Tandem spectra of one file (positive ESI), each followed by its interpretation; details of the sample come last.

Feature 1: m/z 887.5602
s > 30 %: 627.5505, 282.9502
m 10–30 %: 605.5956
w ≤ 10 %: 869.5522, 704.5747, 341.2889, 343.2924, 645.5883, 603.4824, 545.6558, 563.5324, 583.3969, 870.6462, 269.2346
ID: Ion C45H85NaO13P+, likely [M+Na]+ of C45H85O13P; structure open. A better scan would help confirm this. Retention 33.2 min.
Peak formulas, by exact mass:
  869.5522 = C45H83NaO12P+
  282.9502 = C6H4O11P+

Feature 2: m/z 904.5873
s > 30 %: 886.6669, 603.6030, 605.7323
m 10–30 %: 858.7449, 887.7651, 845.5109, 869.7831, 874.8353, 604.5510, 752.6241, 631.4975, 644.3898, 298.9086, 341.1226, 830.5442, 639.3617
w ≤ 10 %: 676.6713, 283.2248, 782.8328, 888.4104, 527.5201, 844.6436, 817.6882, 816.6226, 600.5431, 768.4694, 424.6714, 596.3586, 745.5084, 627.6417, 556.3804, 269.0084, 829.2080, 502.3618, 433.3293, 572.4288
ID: Tentative composition C47H87NO13P+. A better scan would help confirm this. Retention 34.1 min.

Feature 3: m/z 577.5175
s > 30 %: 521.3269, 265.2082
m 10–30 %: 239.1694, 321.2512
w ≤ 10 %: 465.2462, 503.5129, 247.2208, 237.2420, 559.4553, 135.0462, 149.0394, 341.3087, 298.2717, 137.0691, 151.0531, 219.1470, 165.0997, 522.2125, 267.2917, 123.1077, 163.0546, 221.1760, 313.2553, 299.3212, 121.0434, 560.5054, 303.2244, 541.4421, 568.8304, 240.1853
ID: Tentative composition C37H69O4+. A better scan would help confirm this. Some main peaks are unassigned, so the spectrum may be mixed. Retention 34.2 min.

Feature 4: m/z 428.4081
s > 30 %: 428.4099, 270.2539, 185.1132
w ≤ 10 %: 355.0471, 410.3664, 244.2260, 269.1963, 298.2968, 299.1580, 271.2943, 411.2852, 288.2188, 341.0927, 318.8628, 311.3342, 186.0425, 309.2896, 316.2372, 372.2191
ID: Tentative composition C26H54NO3+. A better scan would help confirm this. Retention 33.7 min.

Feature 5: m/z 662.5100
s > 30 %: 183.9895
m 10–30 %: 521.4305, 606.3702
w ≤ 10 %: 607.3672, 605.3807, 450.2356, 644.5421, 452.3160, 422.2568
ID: Tentative composition C36H73NO7P+. A better scan would help confirm this. Retention 34.8 min.

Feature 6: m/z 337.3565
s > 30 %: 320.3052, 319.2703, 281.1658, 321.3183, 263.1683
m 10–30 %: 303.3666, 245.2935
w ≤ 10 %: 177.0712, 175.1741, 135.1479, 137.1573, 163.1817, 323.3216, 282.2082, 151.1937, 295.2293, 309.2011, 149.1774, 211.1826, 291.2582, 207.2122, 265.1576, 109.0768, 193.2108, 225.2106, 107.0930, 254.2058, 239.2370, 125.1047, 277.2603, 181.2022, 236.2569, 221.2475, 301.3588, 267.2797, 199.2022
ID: Tentative composition C22H45N2+. A better scan would help confirm this. Some main peaks are unassigned, so the spectrum may be mixed. Retention 34.1 min.

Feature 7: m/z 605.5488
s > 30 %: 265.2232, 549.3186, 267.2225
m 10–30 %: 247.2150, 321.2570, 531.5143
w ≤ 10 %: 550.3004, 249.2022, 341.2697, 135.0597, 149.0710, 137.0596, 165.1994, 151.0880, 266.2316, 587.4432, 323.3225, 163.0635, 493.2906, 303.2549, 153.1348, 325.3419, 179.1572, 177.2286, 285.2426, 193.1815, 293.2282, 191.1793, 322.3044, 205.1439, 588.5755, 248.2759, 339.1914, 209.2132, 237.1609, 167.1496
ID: Composition C39H73O4+; not identified further. A better scan would help confirm this. Some main peaks are unassigned, so the spectrum may be mixed. Retention 33.3 min.

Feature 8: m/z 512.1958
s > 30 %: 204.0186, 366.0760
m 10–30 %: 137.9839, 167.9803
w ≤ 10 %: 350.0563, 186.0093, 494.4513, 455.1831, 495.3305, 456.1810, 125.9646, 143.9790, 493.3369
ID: Composition C20H34NO14+; not identified further. A better scan would help confirm this. Retention 33.4 min.
Peak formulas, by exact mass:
  350.0563 = C8H16NO14+

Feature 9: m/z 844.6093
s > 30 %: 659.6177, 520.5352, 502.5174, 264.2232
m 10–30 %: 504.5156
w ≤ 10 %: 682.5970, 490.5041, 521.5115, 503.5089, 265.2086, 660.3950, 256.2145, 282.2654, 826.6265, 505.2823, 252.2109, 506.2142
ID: Composition C46H86NO12+; not identified further. A better scan would help confirm this. Retention 33.5 min.

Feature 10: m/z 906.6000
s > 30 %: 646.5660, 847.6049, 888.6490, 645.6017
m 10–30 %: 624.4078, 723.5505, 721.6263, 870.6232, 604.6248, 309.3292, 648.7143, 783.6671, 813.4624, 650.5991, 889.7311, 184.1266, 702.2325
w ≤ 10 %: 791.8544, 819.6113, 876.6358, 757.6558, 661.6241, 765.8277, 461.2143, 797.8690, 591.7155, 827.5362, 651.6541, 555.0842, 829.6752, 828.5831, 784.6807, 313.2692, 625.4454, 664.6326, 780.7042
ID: Tentative composition C47H89NO13P+. Retention 34.8 min.
Peak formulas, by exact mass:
  827.5362 = C45H80O11P+
  757.6558 = C45H89O8+
  664.6326 = C46H82NO+
  624.4078 = C34H58NO9+

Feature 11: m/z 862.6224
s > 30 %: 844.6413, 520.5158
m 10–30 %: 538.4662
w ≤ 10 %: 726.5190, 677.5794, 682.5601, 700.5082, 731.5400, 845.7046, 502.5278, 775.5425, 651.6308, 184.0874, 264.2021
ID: Tentative composition C46H88NO13+. A better scan would help confirm this. Some main peaks are unassigned, so the spectrum may be mixed. Retention 33.4 min.

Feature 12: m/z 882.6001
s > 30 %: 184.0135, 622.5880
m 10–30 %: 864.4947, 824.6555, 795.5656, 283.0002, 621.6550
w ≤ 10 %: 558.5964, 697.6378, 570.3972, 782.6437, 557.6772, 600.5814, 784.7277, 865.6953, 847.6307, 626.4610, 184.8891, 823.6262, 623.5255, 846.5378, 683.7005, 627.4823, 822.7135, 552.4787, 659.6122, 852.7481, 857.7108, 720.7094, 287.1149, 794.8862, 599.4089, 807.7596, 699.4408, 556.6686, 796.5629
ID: A weak lead: PC 44:10, C52H84NO8P, [M+H]+. A better scan would help confirm this. Retention 34.7 min.
Peak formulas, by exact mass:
  795.5656 = C49H80O6P+
  622.5880 = C43H76NO+
  558.5964 = C39H76N+

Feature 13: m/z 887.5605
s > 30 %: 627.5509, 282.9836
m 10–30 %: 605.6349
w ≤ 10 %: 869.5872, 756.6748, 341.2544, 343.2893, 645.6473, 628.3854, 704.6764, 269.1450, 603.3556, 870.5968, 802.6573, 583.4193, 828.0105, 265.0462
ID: A weak lead: PI 38:4, C47H83O13P, [M+H]+. A better scan would help confirm this. Retention 34.3 min.

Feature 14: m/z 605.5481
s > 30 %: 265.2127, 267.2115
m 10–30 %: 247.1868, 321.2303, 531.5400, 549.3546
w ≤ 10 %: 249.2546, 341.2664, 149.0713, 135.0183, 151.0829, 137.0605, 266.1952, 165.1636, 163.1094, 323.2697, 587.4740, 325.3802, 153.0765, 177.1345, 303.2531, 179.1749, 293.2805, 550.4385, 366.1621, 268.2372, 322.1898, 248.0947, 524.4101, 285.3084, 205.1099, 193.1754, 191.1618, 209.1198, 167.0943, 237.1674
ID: Ion C39H73O4+, likely [M+H-H2O]+ of C39H74O5; structure open. A better scan would help confirm this. Retention 34.4 min.
Peak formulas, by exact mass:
  341.2664 = C20H37O4+
  267.2115 = C20H27+
  265.2127 = C17H29O2+
  249.2546 = C18H33+
  165.1636 = C12H21+
  137.0605 = C8H9O2+

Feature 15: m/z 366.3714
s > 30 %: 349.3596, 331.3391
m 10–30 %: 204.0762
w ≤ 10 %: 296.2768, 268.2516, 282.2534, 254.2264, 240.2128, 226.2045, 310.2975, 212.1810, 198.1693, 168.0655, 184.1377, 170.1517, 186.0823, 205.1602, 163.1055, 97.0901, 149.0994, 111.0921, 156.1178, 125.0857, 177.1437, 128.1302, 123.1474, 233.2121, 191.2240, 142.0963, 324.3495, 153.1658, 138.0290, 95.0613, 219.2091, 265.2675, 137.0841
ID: Composition C24H48NO+; not identified further. A better scan would help confirm this. Some main peaks are unassigned, so the spectrum may be mixed. Retention 33.6 min.

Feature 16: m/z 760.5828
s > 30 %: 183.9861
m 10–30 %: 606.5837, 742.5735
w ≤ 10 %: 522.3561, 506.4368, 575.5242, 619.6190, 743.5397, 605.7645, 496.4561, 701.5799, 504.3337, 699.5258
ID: Tentative composition C42H83NO8P+. A better scan would help confirm this. Retention 33.4 min.

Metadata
Organism or sample type: Homo sapiens
MS platform: LTQ Orbitrap Velos
Preparation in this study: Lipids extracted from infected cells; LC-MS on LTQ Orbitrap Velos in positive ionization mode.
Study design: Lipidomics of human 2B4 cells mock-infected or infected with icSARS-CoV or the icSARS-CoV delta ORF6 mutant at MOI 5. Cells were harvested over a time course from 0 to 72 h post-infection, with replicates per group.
Treatment: mock infection
Method: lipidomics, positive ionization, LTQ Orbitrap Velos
Dose: MOI 5
Strain: 2B4
Material: cells
Time: 60 h post-infection
Dataset: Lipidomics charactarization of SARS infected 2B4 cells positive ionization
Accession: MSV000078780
